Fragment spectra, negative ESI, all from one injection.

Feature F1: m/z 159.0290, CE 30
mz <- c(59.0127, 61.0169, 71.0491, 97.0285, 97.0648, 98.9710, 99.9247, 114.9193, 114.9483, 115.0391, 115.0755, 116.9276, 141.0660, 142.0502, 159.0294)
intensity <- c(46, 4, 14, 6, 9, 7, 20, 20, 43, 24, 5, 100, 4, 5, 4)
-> The ion is C6H7O5-. The spectrum may be mixed. RT = 10.8 min

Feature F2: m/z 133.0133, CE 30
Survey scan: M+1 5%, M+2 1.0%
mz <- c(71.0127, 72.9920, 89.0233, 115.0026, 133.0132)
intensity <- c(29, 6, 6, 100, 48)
label <- c("C3H3O2-", "C2HO3-", "C3H5O3-", "C4H3O4-", "precursor")
-> Likely Malic acid, O=C(O)CC(O)C(=O)O or a close isomer (C4H6O5, [M-H]-). RT = 10.8 min.
Ranked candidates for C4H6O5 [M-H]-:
Malic acid, O=C(O)CC(O)C(=O)O (36%)
2,3-dihydroxy-4-oxobutanoic acid, O=CC(O)C(O)C(=O)O (9%)
2,4,4-trihydroxybut-3-enoic acid, O=C(O)C(O)C=C(O)O (8%)
3,4,4-trihydroxybut-2-enoic acid, O=C(O)C=C(O)C(O)O (4%)
something else (43%)

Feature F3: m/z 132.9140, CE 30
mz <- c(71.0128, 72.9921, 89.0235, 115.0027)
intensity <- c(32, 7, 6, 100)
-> Unknown. The spectrum may be mixed. RT = 10.8 min

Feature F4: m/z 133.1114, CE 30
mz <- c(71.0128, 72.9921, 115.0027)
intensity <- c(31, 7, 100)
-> No confident match or formula. The spectrum may be mixed. RT = 10.8 min

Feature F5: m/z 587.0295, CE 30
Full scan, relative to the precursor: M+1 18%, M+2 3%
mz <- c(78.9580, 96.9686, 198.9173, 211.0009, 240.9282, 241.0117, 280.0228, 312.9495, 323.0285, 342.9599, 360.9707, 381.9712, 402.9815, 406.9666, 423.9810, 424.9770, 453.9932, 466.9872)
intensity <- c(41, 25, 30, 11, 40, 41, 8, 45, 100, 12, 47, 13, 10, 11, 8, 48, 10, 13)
label <- c("O3P-", "H2O4P-", NA, NA, "C4H3O8P2-", NA, NA, NA, NA, NA, NA, "C10H10NO11P2-", NA, NA, NA, NA, NA, "C13H13N2O13P2-")
-> Likely Uridine diphosphate glucose, O=c1nc(O)ccn1C1OC(COP(=O)(O)OP(=O)(O)OC2OC(CO)C(O)C(O)C2O)C(O)C1O or a close isomer (C15H24N2O17P2, [M+Na-2H]-). Likely class: Pyrimidine nucleotides. Another ion of the same compound would help confirm this. RT = 10.8 min

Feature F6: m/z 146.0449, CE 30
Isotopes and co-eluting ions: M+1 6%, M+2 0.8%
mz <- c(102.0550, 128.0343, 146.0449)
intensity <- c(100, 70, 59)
label <- c("C4H8NO2-", "C5H6NO3-", "precursor")
-> [M-H]- of C5H9NO4: glutamic acid, NC(CCC(=O)O)C(=O)O. Likely class: Carboxylic acids and derivatives. RT = 10.9 min.
Ranked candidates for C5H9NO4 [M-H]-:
glutamic acid, NC(CCC(=O)O)C(=O)O (96%)
something else (4%)

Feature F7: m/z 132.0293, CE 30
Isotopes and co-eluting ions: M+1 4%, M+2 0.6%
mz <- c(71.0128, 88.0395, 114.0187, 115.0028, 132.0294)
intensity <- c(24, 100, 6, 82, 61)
label <- c("C3H3O2-", "C3H6NO2-", "C4H4NO3-", "C4H3O4-", "precursor")
-> Tentatively Aspartic acid, NC(CC(=O)O)C(=O)O or a related isomer (C4H7NO4, [M-H]-). RT = 10.9 min.
Ranked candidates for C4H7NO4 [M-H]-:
Aspartic acid, NC(CC(=O)O)C(=O)O (48%)
4-amino-2-hydroxy-4-oxobutanoic acid, NC(=O)CC(O)C(=O)O (9%)
something else (43%)

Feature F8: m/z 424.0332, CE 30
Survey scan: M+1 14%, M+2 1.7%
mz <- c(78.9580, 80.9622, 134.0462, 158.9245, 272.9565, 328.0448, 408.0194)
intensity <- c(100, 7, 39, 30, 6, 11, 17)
label <- c("O3P-", NA, "C5H4N5-", NA, NA, NA, NA)
-> Ion formula probably C11H15N5O9PS-. A better scan would help confirm this. RT = 10.9 min.
Ranked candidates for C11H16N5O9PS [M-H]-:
Nc1ncnc2c1ncn2C1OC(COP(=O)(O)CS(=O)(=O)O)C(O)C1O (13%)
something else (87%)

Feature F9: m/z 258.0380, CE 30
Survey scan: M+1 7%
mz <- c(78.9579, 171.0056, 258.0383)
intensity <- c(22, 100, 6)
label <- c("O3P-", "C3H8O6P-", "precursor")
-> Tentatively glycero-3-phosphoserine, NC(COP(=O)(O)OCC(O)CO)C(=O)O (C6H14NO8P, [M-H]-). Likely class: Glycerophospholipids. RT = 10.9 min.
Ranked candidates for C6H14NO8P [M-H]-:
glycero-3-phosphoserine, NC(COP(=O)(O)OCC(O)CO)C(=O)O (63%)
NC(COP(=O)(O)OC(CO)CO)C(=O)O (5%)
something else (32%)

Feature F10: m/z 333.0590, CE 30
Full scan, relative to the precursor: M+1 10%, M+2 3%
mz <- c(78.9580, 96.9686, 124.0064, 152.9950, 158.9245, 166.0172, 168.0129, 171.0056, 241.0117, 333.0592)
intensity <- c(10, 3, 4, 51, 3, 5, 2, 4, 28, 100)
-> Neutral losses: C6H12O6 to 152.9950. Formula candidates: C10H14N4O7P- (score 0.11, explains 74%). RT = 11.0 min

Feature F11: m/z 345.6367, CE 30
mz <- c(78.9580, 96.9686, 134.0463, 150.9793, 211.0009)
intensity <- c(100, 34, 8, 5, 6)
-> Likely inorganic or metal-containing ion. The spectrum may be mixed. RT = 11.0 min

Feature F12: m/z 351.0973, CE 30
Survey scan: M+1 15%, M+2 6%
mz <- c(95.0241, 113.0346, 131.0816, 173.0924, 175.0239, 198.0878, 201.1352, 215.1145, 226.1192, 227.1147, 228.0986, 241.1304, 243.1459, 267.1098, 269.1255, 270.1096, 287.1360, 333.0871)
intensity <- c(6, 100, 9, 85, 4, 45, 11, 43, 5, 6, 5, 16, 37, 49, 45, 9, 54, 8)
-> Unassigned. RT = 11.0 min

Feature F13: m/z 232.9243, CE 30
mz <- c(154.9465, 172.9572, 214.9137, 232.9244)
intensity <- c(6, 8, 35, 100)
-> Likely inorganic or metal-containing ion. RT = 11.0 min

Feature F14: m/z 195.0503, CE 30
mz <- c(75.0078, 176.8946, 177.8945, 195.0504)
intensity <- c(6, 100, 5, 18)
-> Ion formula probably C6H11O7-. The spectrum may be mixed. RT = 11.0 min

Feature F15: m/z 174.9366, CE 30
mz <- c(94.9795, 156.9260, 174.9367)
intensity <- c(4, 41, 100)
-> Likely inorganic or metal-containing ion. RT = 11.0 min

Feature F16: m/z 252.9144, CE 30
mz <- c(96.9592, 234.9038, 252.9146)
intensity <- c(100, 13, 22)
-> Likely inorganic or metal-containing ion. RT = 11.0 min

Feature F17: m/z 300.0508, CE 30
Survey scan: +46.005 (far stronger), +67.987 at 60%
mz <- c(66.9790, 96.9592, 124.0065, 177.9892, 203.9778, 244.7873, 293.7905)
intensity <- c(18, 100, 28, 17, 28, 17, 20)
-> Likely inorganic or metal-containing ion. RT = 11.0 min

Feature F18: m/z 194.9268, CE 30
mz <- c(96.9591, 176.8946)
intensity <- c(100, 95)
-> Likely inorganic or metal-containing ion. The spectrum may be mixed. RT = 11.0 min

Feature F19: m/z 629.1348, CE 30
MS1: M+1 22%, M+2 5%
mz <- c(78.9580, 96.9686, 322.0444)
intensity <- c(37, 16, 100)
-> Formula candidates: C20H30N4O17P- (score 0.67, explains 100%). If right, neutral C20H31N4O17P, [M-H]-. If C20H30N4O17P-: fragment formulas: 96.9686 H2O4P-, 78.9580 O3P-. RT = 11.1 min

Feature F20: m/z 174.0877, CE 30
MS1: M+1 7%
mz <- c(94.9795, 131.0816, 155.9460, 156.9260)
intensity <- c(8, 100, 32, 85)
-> [M-H]- of C6H13N3O3, probably Citrulline, NC(=O)NCCCC(N)C(=O)O. Some main peaks are unassigned, so the spectrum may be mixed. RT = 11.1 min

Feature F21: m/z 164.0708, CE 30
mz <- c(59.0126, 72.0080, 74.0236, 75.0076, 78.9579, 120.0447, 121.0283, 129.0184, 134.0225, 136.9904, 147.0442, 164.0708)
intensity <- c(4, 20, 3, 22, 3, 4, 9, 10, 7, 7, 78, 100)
label <- c("C2H3O2-", "C2H2NO2-", "C2H4NO2-", NA, NA, "C7H6NO-", "C7H5O2-", NA, NA, NA, "C9H7O2-", "precursor")
-> Likely formula C9H11NO2 ([M-H]-, ion C9H10NO2-). RT = 11.1 min.
Ranked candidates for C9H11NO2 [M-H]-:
Phenylalanine, NC(Cc1ccccc1)C(=O)O (23%)
something else (77%)

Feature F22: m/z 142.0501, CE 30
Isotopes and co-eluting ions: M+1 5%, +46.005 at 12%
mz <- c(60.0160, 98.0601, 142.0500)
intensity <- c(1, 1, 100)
label <- c(NA, "C5H8NO-", "precursor")
-> Ion formula probably C6H8NO3-. A better scan would help confirm this. RT = 11.1 min

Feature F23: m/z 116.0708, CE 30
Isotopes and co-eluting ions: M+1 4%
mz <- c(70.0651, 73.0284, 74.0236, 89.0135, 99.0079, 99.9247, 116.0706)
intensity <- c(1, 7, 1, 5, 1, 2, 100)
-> Unassigned. RT = 11.1 min

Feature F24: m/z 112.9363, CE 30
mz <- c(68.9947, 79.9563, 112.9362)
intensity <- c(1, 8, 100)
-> Likely inorganic or metal-containing ion. A better scan would help confirm this. RT = 11.1 min

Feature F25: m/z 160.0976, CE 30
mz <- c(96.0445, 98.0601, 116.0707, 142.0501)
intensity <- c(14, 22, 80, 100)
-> Unknown. The spectrum may be mixed. RT = 11.1 min

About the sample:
Organism or sample type: Mus musculus
Instrument: Thermo Q Exactive HF-X Orbitrap
Method: HILIC negative mode
Genotype: hepatic Pptc7 knockout
Treatment: fasting 18 h
Material: Liver
Extract: acetonitrile/methanol/water 4/4/2
Run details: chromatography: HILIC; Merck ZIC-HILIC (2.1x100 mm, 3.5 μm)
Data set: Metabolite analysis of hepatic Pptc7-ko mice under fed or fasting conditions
